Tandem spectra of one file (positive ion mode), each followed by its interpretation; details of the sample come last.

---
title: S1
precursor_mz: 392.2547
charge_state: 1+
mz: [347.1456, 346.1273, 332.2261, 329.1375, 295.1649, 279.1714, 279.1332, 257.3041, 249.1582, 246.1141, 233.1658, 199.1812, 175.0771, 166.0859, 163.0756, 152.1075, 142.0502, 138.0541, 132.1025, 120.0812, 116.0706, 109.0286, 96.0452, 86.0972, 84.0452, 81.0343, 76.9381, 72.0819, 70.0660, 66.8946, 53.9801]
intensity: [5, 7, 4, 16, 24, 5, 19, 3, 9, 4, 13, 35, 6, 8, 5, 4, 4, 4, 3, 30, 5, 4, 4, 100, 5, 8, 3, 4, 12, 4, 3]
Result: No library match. Tentative formulas, best first: C21H34N3O4+, score 0.26. By mass alone: 120.0812 C8H10N+, 116.0706 C5H10NO2+, 86.0972 C5H12N+, 81.0343 C5H5O+, 70.0660 C4H8N+. RT 588 s.

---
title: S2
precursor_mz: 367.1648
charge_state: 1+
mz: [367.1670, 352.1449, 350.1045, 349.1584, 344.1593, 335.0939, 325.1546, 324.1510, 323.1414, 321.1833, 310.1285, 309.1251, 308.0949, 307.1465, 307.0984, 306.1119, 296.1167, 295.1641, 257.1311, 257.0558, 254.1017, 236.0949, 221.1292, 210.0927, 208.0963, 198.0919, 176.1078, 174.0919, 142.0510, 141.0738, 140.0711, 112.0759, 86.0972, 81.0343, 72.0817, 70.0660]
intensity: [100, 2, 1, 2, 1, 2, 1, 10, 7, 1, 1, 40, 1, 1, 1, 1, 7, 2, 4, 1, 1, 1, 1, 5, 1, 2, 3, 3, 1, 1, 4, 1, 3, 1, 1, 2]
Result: C21H23N2O4+; most likely C21H22N2O4 as [M+H]+. No structure assigned. RT 589 s.
Fragment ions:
- 70.0660 C4H8N+
- 86.0972 C5H12N+
- 140.0711 C7H10NO2+
- 174.0919 C11H12NO+
- 176.1078 C11H14NO+
- 210.0927 C14H12NO+
- 296.1167 C17H16N2O3+•
- 309.1251 C18H17N2O3+ (loss of C3H6O)
- 323.1414 C19H19N2O3+ (loss of C2H4O)
- 367.1670 C21H23N2O4+ (precursor)

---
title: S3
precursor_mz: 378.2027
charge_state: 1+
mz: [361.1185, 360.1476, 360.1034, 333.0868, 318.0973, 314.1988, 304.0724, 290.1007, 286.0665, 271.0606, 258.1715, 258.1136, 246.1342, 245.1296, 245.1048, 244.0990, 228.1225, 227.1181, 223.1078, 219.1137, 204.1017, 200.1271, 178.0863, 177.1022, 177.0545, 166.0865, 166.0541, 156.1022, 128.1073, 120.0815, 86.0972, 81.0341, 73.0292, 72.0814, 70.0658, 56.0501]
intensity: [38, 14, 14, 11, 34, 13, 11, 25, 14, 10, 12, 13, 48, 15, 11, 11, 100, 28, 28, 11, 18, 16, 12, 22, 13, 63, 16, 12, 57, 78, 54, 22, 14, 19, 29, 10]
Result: Best ion formula, uncertain: C19H28N3O5+. This ion alone may not settle the call. RT 590 s.
Fragment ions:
- 56.0501 C3H6N+
- 70.0658 C4H8N+
- 72.0814 C4H10N+
- 73.0292 C3H5O2+
- 81.0341 C5H5O+
- 86.0972 C5H12N+
- 120.0815 C8H10N+
- 128.1073 C7H14NO+
- 156.1022 C8H14NO2+
- 166.0541 C11H6N2+•
- 166.0865 C9H12NO2+
- 177.1022 C10H13N2O+
- 178.0863 C10H12NO2+
- 219.1137 C12H15N2O2+
- 223.1078 C11H15N2O3+
- 227.1181 C14H15N2O+
- 245.1048 C14H15NO3+•
- 245.1296 C14H17N2O2+
- 246.1342 C11H20NO5+
- 258.1136 C15H16NO3+
- 258.1715 C13H24NO4+

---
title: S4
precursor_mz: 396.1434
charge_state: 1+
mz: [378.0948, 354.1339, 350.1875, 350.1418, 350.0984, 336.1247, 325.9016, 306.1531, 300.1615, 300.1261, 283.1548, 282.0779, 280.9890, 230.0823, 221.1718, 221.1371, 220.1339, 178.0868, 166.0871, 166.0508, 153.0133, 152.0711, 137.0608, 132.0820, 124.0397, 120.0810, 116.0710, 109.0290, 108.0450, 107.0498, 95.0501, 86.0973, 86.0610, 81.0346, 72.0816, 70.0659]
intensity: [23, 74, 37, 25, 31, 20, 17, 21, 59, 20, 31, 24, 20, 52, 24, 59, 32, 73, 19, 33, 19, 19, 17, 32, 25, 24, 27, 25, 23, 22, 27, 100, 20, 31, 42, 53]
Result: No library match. Formula: undetermined. Mass differences fit C2H2O to 354.1339, C2H4O2 to 336.1247. By mass alone: 152.0711 C8H10NO2+, 137.0608 C8H9O2+, 124.0397 C6H6NO2+, 120.0810 C8H10N+, 116.0710 C5H10NO2+, 109.0290 C6H5O2+, 108.0450 C6H6NO+, 107.0498 C7H7O+, 95.0501 C6H7O+, 86.0973 C5H12N+, 86.0610 C4H8NO+, 72.0816 C4H10N+, 70.0659 C4H8N+. RT 587 s.

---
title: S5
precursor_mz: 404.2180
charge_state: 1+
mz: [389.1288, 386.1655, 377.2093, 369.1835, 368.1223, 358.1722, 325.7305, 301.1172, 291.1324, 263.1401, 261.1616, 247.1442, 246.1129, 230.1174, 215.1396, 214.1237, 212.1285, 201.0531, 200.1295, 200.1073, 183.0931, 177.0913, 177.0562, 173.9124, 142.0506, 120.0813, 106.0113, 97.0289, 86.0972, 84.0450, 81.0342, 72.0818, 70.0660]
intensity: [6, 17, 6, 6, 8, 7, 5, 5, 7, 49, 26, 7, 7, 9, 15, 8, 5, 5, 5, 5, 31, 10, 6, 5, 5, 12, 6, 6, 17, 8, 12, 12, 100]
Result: Best ion formula, uncertain: C21H30N3O5+. RT 586 s.
Fragment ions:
- 70.0660 C4H8N+
- 72.0818 C4H10N+
- 81.0342 C5H5O+
- 84.0450 C4H6NO+
- 86.0972 C5H12N+
- 97.0289 C5H5O2+
- 120.0813 C8H10N+
- 142.0506 C6H8NO3+
- 177.0562 C10H9O3+
- 177.0913 C11H13O2+
- 183.0931 C12H11N2+
- 200.1073 C13H14NO+
- 200.1295 C10H18NO3+
- 212.1285 C11H18NO3+
- 214.1237 C14H16NO+
- 215.1396 C10H19N2O3+
- 246.1129 C14H16NO3+
- 261.1616 C15H21N2O2+
- 263.1401 C14H19N2O3+
- 369.1835 C21H25N2O4+ (loss of H2O + NH3)
- 377.2093 C20H29N2O5+ (loss of HCN)

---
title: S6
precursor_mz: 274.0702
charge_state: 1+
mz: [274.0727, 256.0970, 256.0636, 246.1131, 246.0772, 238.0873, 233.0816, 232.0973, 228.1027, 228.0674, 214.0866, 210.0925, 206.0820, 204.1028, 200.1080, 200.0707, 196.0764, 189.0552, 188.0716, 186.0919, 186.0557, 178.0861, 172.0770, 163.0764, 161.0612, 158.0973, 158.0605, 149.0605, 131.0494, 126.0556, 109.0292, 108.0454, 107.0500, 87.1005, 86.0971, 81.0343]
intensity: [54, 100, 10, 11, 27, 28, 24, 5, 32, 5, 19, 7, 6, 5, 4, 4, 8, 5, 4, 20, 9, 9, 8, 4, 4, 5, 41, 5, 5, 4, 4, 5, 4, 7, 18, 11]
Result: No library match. Formula: undetermined. Mass differences fit CO to 246.0772. By mass alone: 108.0454 C6H6NO+, 86.0971 C5H12N+, 81.0343 C5H5O+. RT 591 s.

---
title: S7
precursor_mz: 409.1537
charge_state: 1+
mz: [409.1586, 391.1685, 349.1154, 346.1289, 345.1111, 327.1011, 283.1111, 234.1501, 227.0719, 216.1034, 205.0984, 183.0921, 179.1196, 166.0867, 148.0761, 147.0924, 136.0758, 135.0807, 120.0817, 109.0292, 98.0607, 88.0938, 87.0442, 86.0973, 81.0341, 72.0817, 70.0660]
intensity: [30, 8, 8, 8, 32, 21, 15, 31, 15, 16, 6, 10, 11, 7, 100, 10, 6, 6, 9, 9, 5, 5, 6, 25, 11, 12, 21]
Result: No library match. Formula: undetermined. By mass alone: 147.0924 C9H11N2+, 120.0817 C8H10N+, 109.0292 C6H5O2+, 87.0442 C4H7O2+, 86.0973 C5H12N+, 81.0341 C5H5O+, 72.0817 C4H10N+, 70.0660 C4H8N+. RT 590 s.

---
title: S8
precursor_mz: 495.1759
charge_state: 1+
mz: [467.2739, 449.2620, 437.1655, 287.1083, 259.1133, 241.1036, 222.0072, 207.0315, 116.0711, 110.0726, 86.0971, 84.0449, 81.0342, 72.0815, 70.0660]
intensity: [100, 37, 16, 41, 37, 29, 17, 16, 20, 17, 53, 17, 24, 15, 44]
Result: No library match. Formula: undetermined. By mass alone: 116.0711 C5H10NO2+, 86.0971 C5H12N+, 84.0449 C4H6NO+, 81.0342 C5H5O+, 72.0815 C4H10N+, 70.0660 C4H8N+. RT 592 s.

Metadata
Source given for the study: cereal vinegar sediment (food)
MS platform: Q Exactive HF-X
Preparation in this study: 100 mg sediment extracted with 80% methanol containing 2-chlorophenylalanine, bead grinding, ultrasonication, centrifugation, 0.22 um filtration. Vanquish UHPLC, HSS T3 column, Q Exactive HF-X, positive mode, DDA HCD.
Material: cereal vinegar sediment
Extract: 80% methanol
Method: positive mode, HSS T3, Q Exactive HF-X
Title: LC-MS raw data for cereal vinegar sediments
Keywords: cereal vinegar sediment, LC-MS
MassIVE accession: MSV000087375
